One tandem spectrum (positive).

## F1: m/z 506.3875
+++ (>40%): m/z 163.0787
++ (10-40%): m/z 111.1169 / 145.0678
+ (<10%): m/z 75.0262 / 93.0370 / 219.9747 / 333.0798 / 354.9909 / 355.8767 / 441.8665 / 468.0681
Formula candidates: C27H56NO5S+, score 0.54. Under C27H56NO5S+: fragments: 163.0787 C7H15O2S+, 145.0678 C7H13OS+, 111.1169 C8H15+. Retention time: 6.2 min.

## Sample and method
Source: Cucumis melo
Instrument: Q Exactive
Run details: time: 5 days; material: root, end section
Data set: bacterized roots
